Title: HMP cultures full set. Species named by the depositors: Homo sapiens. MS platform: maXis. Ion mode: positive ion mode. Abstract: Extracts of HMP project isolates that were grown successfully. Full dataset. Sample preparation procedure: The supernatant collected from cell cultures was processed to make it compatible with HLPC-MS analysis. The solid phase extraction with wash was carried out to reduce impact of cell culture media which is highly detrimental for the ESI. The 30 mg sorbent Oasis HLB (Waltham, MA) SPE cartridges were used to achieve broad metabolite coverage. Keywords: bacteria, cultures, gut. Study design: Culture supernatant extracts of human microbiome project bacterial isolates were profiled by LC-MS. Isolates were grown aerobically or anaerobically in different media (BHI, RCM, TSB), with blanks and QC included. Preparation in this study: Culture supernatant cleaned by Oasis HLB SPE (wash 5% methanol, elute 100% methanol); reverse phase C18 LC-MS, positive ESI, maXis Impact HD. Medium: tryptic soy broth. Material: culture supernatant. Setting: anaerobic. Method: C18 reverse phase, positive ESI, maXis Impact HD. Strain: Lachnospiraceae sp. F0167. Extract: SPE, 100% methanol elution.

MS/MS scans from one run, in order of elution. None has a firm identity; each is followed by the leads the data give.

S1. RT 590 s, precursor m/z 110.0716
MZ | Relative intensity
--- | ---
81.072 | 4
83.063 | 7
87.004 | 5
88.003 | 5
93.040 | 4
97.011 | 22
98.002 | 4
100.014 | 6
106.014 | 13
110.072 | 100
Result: Best ion formula, uncertain: C5H8N3+.

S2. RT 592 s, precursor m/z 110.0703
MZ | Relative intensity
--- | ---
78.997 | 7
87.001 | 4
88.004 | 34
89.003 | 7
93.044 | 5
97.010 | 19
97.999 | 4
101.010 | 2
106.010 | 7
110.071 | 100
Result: Ion formula C5H8N3+; adduct and structure open. A better scan would help confirm this.

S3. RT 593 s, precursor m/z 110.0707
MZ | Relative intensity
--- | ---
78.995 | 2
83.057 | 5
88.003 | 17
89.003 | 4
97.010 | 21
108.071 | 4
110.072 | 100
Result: Ion formula C5H8N3+; adduct and structure open. A better scan would help confirm this.

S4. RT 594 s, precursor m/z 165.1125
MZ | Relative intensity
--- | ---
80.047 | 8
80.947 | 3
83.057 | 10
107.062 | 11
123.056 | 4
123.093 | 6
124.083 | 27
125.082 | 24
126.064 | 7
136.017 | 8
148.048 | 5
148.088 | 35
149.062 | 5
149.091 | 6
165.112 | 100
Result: Ion formula C8H13N4+; adduct and structure open. A better scan would help confirm this.

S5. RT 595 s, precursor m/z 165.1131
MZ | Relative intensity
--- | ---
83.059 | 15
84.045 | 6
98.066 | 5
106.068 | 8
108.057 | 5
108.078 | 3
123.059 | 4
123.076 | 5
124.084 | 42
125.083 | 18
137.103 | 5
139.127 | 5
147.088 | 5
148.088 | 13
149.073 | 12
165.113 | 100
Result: Best ion formula, uncertain: C8H13N4+. A better scan would help confirm this.

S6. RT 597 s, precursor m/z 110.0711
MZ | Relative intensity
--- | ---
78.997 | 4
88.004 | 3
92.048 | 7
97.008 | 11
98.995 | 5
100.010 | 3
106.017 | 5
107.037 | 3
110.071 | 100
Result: C5H8N3+; most likely C5H7N3 as [M+H]+. No structure assigned.

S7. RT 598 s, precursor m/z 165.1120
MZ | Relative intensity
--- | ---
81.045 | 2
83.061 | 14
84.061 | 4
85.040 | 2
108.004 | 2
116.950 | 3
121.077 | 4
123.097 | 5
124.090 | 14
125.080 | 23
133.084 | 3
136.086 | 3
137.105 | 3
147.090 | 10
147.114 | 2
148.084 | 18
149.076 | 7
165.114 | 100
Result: Ion formula C8H13N4+; adduct and structure open. A better scan would help confirm this.

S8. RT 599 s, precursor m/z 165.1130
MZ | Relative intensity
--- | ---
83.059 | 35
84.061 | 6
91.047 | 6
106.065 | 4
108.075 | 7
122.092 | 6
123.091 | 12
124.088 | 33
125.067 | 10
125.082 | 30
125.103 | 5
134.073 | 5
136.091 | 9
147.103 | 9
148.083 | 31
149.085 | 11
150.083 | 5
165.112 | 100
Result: Best ion formula, uncertain: C8H13N4+. A better scan would help confirm this. (p = 0.89).
Peak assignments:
83.059: C4H7N2+ (loss of C4H6N2)
106.065: C7H8N+ (loss of CH5N3)
123.091: C7H11N2+ (loss of CH2N2)
124.088: C6H10N3+ (loss of C2H3N)
125.082: C5H9N4+ (loss of C3H4)
165.112: C8H13N4+ (precursor)

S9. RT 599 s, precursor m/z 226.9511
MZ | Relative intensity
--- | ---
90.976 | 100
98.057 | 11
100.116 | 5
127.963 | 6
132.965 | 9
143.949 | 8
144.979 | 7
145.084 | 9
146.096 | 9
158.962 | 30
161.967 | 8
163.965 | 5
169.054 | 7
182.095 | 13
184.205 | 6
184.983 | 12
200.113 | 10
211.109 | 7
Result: Likely inorganic or metal-containing ion. (p = 0.80)

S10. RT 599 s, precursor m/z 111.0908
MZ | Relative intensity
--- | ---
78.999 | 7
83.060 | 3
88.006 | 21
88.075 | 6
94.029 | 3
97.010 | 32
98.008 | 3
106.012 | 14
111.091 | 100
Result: Best ion formula, uncertain: C6H11N2+. A better scan would help confirm this.

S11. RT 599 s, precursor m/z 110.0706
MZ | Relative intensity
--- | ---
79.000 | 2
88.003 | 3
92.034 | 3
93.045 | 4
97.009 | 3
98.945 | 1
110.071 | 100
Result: Tentatively 3,4-diaminopyridine, N=c1cc[nH]cc1N (C5H7N3, [M+H]+).

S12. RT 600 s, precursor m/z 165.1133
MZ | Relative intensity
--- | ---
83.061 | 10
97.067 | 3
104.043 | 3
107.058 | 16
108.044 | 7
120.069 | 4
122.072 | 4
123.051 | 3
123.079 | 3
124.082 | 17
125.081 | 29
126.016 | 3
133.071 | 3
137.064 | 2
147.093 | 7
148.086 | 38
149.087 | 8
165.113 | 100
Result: C8H13N4+; most likely C8H12N4 as [M+H]+. No structure assigned. A better scan would help confirm this. (p = 0.80).
Peak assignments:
83.061: C4H7N2+ (loss of C4H6N2)
108.044: C4H4N4+•
120.069: C7H8N2+•
122.072: C6H8N3+ (loss of C2H5N)
125.081: C5H9N4+ (loss of C3H4)
148.086: C8H10N3+ (loss of NH3)
165.113: C8H13N4+ (precursor)

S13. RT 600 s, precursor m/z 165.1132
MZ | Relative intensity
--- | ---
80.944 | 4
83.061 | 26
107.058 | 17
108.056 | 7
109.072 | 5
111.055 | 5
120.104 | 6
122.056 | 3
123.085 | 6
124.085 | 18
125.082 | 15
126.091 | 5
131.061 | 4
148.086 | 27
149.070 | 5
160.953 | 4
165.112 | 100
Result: Best ion formula, uncertain: C8H13N4+. (p = 0.90).
Peak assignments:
83.061: C4H7N2+ (loss of C4H6N2)
108.056: C5H6N3+ (loss of C3H7N)
124.085: C6H10N3+ (loss of C2H3N)
125.082: C5H9N4+ (loss of C3H4)
148.086: C8H10N3+ (loss of NH3)
165.112: C8H13N4+ (precursor)

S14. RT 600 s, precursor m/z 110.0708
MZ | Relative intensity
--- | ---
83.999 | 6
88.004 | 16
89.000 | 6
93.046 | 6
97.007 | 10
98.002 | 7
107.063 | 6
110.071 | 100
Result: C5H8N3+; most likely C5H7N3 as [M+H]+. No structure assigned.
